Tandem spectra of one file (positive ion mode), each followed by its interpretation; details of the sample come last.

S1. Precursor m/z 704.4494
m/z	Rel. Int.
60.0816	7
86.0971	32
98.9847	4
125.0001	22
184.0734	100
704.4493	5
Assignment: A weak lead: PC 28:3;O2, C36H66NO10P, [M+H]+. Collision energy 27.5.
Peaks:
  704.4493 = precursor
  184.0734 = C5H15NO4P+
  125.0001 = C2H6O4P+
  98.9847 = H4O4P+
  86.0971 = C5H12N+
  60.0816 = C3H10N+

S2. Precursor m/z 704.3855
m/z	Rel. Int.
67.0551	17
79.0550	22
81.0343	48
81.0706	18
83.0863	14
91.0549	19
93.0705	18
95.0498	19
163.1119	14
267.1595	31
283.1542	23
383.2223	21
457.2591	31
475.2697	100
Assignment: Likely formula C34H54O14 ([M+NH4]+, ion C34H58NO14+). Collision energy 27.5.
Peaks:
  383.2223 = C24H31O4+
  283.1542 = C15H23O5+
  267.1595 = C15H23O4+
  163.1119 = C11H15O+
  95.0498 = C6H7O+
  93.0705 = C7H9+
  91.0549 = C7H7+
  83.0863 = C6H11+
  81.0706 = C6H9+
  81.0343 = C5H5O+
  79.0550 = C6H7+
  67.0551 = C5H7+

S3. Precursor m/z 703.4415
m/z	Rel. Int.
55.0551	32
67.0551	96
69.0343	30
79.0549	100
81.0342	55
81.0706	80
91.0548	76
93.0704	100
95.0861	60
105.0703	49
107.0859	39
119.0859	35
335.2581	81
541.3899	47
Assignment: Mass differences fit C6H10O5 to 541.3899. Low-mass fragments fit 119.0859 C9H11+, 107.0859 C8H11+, 105.0703 C8H9+, 95.0861 C7H11+, 93.0704 C7H9+, 91.0548 C7H7+, 81.0706 C6H9+, 81.0342 C5H5O+, 79.0549 C6H7+. No confident formula. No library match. Collision energy 27.5.

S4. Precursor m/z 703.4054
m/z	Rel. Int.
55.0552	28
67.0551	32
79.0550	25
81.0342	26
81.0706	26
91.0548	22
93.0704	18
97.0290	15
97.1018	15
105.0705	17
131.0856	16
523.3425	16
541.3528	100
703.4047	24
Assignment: Mass differences fit C6H10O5 to 541.3528, C6H12O6 to 523.3425. Low-mass fragments fit 131.0856 C10H11+, 105.0705 C8H9+, 97.1018 C7H13+, 97.0290 C5H5O2+, 93.0704 C7H9+, 91.0548 C7H7+, 81.0706 C6H9+, 81.0342 C5H5O+, 79.0550 C6H7+. No confident formula. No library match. Collision energy 27.5.

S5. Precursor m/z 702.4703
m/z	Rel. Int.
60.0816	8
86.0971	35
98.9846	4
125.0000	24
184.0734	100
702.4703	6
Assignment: Tentative composition C37H69NO9P+. Collision energy 27.5.
Peaks:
  702.4703 = precursor
  184.0734 = C5H15NO4P+
  125.0000 = C2H6O4P+
  98.9846 = H4O4P+
  86.0971 = C5H12N+
  60.0816 = C3H10N+

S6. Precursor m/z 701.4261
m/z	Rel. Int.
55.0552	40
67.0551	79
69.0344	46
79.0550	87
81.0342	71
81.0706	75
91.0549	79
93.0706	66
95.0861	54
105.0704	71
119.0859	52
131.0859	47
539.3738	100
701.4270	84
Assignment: Tentative composition C40H61O10+. Collision energy 27.5.
Peaks:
  701.4270 = precursor
  539.3738 = C34H51O5+
  131.0859 = C10H11+
  119.0859 = C9H11+
  105.0704 = C8H9+
  95.0861 = C7H11+
  93.0706 = C7H9+
  91.0549 = C7H7+
  81.0706 = C6H9+
  81.0342 = C5H5O+
  79.0550 = C6H7+
  69.0344 = C4H5O+
  67.0551 = C5H7+
  55.0552 = C4H7+

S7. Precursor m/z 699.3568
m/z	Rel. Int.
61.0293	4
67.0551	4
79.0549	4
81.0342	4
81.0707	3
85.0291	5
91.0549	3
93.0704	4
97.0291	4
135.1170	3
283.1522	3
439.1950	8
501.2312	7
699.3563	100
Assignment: Tentative composition C33H56NaO14+. Collision energy 27.5.
Peaks:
  699.3563 = precursor
  501.2312 = C22H38NaO11+
  439.1950 = C20H32NaO9+
  283.1522 = C13H24NaO5+
  135.1170 = C10H15+
  97.0291 = C5H5O2+
  93.0704 = C7H9+
  91.0549 = C7H7+
  85.0291 = C4H5O2+
  81.0707 = C6H9+
  81.0342 = C5H5O+
  79.0549 = C6H7+
  67.0551 = C5H7+
  61.0293 = C2H5O2+

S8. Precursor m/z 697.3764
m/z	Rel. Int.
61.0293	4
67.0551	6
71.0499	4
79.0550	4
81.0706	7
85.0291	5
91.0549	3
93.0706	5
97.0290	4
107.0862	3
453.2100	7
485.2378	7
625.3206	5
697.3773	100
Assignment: Tentative composition C34H58NaO13+. Collision energy 27.5.
Peaks:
  697.3773 = precursor
  625.3206 = C30H50NaO12+ (C4H8O lost)
  453.2100 = C21H34NaO9+
  107.0862 = C8H11+
  97.0290 = C5H5O2+
  93.0706 = C7H9+
  91.0549 = C7H7+
  85.0291 = C4H5O2+
  81.0706 = C6H9+
  79.0550 = C6H7+
  71.0499 = C4H7O+
  67.0551 = C5H7+
  61.0293 = C2H5O2+

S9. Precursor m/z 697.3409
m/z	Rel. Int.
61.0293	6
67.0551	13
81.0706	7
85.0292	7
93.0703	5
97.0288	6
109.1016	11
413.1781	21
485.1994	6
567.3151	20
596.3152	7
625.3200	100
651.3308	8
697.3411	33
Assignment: Low-mass fragments fit 109.1016 C8H13+, 97.0288 C5H5O2+, 93.0703 C7H9+, 81.0706 C6H9+. No confident formula. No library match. Collision energy 27.5.

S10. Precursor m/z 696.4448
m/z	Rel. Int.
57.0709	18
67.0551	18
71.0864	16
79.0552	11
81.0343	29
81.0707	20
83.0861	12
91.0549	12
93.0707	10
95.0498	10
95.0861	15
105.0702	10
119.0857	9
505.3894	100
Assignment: Low-mass fragments fit 119.0857 C9H11+, 105.0702 C8H9+, 95.0861 C7H11+, 95.0498 C6H7O+, 91.0549 C7H7+, 83.0861 C6H11+. Tentative formulas, best first: C34H67NO11P+ 0.30. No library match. Collision energy 27.5.

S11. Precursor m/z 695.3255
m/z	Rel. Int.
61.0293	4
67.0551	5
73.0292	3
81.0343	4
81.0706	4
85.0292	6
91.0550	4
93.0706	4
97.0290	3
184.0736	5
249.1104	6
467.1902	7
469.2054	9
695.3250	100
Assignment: Low-mass fragments fit 97.0290 C5H5O2+, 93.0706 C7H9+, 85.0292 C4H5O2+, 81.0706 C6H9+. No confident formula. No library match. Collision energy 27.5.

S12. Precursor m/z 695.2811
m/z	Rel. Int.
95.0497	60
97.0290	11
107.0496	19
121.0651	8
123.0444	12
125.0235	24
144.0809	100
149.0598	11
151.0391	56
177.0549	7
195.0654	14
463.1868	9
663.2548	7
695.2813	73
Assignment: Tentative composition C36H43N2O12+. Collision energy 27.5.
Peaks:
  695.2813 = precursor
  663.2548 = C35H39N2O11+ (CH4O lost)
  463.1868 = C26H27N2O6+
  195.0654 = C10H11O4+
  177.0549 = C10H9O3+
  151.0391 = C8H7O3+
  149.0598 = C9H9O2+
  144.0809 = C10H10N+
  125.0235 = C6H5O3+
  123.0444 = C7H7O2+
  121.0651 = C8H9O+
  107.0496 = C7H7O+
  97.0290 = C5H5O2+
  95.0497 = C6H7O+

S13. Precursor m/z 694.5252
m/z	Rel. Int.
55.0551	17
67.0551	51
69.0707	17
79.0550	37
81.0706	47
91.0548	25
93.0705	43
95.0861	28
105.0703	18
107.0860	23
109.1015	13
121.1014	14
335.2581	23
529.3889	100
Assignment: Low-mass fragments fit 121.1014 C9H13+, 109.1015 C8H13+, 107.0860 C8H11+, 105.0703 C8H9+, 95.0861 C7H11+, 93.0705 C7H9+, 91.0548 C7H7+, 81.0706 C6H9+, 79.0550 C6H7+. No confident formula. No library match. Collision energy 27.5.

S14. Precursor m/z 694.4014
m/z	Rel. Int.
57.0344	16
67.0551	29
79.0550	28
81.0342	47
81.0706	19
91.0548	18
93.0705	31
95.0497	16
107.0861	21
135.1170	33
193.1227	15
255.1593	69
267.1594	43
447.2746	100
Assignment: Likely formula C33H56O14 ([M+NH4]+, ion C33H60NO14+). Collision energy 27.5.
Peaks:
  267.1594 = C15H23O4+
  255.1593 = C14H23O4+
  193.1227 = C12H17O2+
  135.1170 = C10H15+
  107.0861 = C8H11+
  95.0497 = C6H7O+
  93.0705 = C7H9+
  91.0548 = C7H7+
  81.0706 = C6H9+
  81.0342 = C5H5O+
  79.0550 = C6H7+
  67.0551 = C5H7+
  57.0344 = C3H5O+

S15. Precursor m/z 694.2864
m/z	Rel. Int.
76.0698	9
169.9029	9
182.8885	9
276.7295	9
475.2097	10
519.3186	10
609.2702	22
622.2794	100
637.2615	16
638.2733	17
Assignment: No confident formula. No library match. Collision energy 27.5.

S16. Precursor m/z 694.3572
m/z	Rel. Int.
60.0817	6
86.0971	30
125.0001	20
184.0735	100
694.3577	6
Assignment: Low-mass fragments fit 86.0971 C5H12N+. Tentative formulas, best first: C37H53NNaO10+ 0.17. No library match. Collision energy 27.5.

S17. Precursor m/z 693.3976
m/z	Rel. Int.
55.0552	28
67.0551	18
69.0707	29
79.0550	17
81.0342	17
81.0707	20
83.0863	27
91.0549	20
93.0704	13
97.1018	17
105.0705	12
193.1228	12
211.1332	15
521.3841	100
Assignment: Tentative composition C34H62O12P+. Collision energy 27.5.
Peaks:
  521.3841 = C31H53O6+
  211.1332 = C12H19O3+
  193.1228 = C12H17O2+
  105.0705 = C8H9+
  97.1018 = C7H13+
  93.0704 = C7H9+
  91.0549 = C7H7+
  83.0863 = C6H11+
  81.0707 = C6H9+
  81.0342 = C5H5O+
  79.0550 = C6H7+
  69.0707 = C5H9+
  67.0551 = C5H7+
  55.0552 = C4H7+

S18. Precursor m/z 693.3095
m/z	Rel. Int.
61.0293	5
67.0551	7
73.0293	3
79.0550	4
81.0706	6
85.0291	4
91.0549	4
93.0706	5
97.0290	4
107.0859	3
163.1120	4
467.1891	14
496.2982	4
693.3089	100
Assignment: Low-mass fragments fit 163.1120 C11H15O+, 107.0859 C8H11+, 97.0290 C5H5O2+, 93.0706 C7H9+, 91.0549 C7H7+, 85.0291 C4H5O2+, 81.0706 C6H9+, 79.0550 C6H7+. No confident formula. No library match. Collision energy 27.5.

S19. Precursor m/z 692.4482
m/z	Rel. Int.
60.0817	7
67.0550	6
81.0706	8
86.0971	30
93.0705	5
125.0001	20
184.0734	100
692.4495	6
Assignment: Tentative composition C35H67NO10P+. Collision energy 27.5.
Peaks:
  692.4495 = precursor
  184.0734 = C5H15NO4P+
  125.0001 = C2H6O4P+
  93.0705 = C7H9+
  86.0971 = C5H12N+
  81.0706 = C6H9+
  67.0550 = C5H7+
  60.0817 = C3H10N+

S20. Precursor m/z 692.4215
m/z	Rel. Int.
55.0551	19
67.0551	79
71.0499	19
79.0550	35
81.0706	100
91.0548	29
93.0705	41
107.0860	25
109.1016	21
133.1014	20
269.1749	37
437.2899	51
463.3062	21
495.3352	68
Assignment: Tentative composition C34H62NO13+. Collision energy 27.5.
Peaks:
  495.3352 = C31H45NO4+•
  437.2899 = C25H41O6+
  269.1749 = C15H25O4+
  133.1014 = C10H13+
  109.1016 = C8H13+
  107.0860 = C8H11+
  93.0705 = C7H9+
  91.0548 = C7H7+
  81.0706 = C6H9+
  79.0550 = C6H7+
  71.0499 = C4H7O+
  67.0551 = C5H7+
  55.0551 = C4H7+

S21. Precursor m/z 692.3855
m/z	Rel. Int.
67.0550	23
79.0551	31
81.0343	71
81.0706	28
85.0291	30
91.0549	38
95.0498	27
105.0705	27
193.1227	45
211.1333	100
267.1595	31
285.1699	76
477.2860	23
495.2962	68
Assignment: A weak lead: MGDG 24:4;O4, C33H54O14, [M+NH4]+. Collision energy 27.5.
Peaks:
  495.2962 = C27H43O8+
  285.1699 = C15H25O5+
  267.1595 = C15H23O4+
  211.1333 = C12H19O3+
  193.1227 = C12H17O2+
  105.0705 = C8H9+
  95.0498 = C6H7O+
  91.0549 = C7H7+
  85.0291 = C4H5O2+
  81.0706 = C6H9+
  81.0343 = C5H5O+
  79.0551 = C6H7+
  67.0550 = C5H7+

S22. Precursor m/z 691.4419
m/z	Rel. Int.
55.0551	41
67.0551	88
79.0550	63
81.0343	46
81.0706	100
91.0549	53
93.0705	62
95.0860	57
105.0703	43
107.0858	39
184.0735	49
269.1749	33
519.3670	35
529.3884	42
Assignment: Mass differences fit C6H10O5 to 529.3884. Low-mass fragments fit 107.0858 C8H11+, 105.0703 C8H9+, 95.0860 C7H11+, 93.0705 C7H9+, 91.0549 C7H7+, 81.0706 C6H9+, 81.0343 C5H5O+, 79.0550 C6H7+. No confident formula. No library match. Collision energy 27.5.

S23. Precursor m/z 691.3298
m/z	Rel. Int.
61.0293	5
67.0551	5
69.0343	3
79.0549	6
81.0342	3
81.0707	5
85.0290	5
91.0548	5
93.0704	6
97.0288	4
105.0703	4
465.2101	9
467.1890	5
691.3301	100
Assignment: Low-mass fragments fit 105.0703 C8H9+, 97.0288 C5H5O2+, 93.0704 C7H9+, 91.0548 C7H7+, 85.0290 C4H5O2+, 81.0342 C5H5O+, 79.0549 C6H7+. Tentative formulas, best first: C40H51O8S+ 0.22; C34H52NaO13+ 0.09. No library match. Collision energy 27.5.

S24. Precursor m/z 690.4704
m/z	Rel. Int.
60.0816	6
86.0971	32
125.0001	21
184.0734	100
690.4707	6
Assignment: Tentative formulas, best first: C36H69NO9P+ 0.79. The first would be C36H68NO9P as [M+H]+. Under C36H69NO9P+: peaks explained: 184.0734 C5H15NO4P+, 125.0001 C2H6O4P+, 86.0971 C5H12N+, 60.0816 C3H10N+. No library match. Collision energy 27.5.

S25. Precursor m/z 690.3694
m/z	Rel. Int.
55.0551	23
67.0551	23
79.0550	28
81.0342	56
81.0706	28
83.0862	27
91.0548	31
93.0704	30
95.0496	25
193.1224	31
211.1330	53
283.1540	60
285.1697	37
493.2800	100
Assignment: A weak lead: MGDG 24:5;O4, C33H52O14, [M+NH4]+. Collision energy 27.5.
Peaks:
  493.2800 = C27H41O8+
  285.1697 = C15H25O5+
  283.1540 = C15H23O5+
  211.1330 = C12H19O3+
  193.1224 = C12H17O2+
  95.0496 = C6H7O+
  93.0704 = C7H9+
  91.0548 = C7H7+
  83.0862 = C6H11+
  81.0706 = C6H9+
  81.0342 = C5H5O+
  79.0550 = C6H7+
  67.0551 = C5H7+
  55.0551 = C4H7+

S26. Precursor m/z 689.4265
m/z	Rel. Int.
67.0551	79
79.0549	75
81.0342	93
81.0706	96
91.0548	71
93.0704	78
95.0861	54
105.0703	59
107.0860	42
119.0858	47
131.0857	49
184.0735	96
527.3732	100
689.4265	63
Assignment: Mass differences fit C6H10O5 to 527.3732. Low-mass fragments fit 131.0857 C10H11+, 119.0858 C9H11+, 107.0860 C8H11+, 105.0703 C8H9+, 95.0861 C7H11+, 93.0704 C7H9+, 91.0548 C7H7+, 81.0706 C6H9+, 81.0342 C5H5O+, 79.0549 C6H7+. No confident formula. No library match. Collision energy 27.5.

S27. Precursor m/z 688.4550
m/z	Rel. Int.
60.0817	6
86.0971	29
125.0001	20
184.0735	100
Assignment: Tentative composition C36H67NO9P+. Likely class: Glycerophospholipids. Collision energy 27.5.
Peaks:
  184.0735 = C5H15NO4P+
  125.0001 = C2H6O4P+
  86.0971 = C5H12N+
  60.0817 = C3H10N+

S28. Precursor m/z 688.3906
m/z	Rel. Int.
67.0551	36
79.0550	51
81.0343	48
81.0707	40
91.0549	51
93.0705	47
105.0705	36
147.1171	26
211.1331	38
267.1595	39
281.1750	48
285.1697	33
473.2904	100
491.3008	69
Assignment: Likely formula C34H54O13 ([M+NH4]+, ion C34H58NO13+). Collision energy 27.5.
Peaks:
  491.3008 = C28H43O7+
  285.1697 = C15H25O5+
  281.1750 = C16H25O4+
  267.1595 = C15H23O4+
  211.1331 = C12H19O3+
  147.1171 = C11H15+
  105.0705 = C8H9+
  93.0705 = C7H9+
  91.0549 = C7H7+
  81.0707 = C6H9+
  81.0343 = C5H5O+
  79.0550 = C6H7+
  67.0551 = C5H7+

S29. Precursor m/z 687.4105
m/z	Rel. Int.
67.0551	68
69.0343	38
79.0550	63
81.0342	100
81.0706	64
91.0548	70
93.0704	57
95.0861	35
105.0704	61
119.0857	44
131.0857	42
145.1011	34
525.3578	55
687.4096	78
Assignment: Mass differences fit C6H10O5 to 525.3578. Low-mass fragments fit 145.1011 C11H13+, 131.0857 C10H11+, 119.0857 C9H11+, 105.0704 C8H9+, 95.0861 C7H11+, 93.0704 C7H9+, 91.0548 C7H7+, 81.0706 C6H9+, 81.0342 C5H5O+, 79.0550 C6H7+. No confident formula. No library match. Collision energy 27.5.

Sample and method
Organism listed for the study: Nyssa sinensis
Mass spectrometer: Q Exactive
Dataset: Reference metabolome of Nyssa sinensis, several tissues, redundant spectra removed
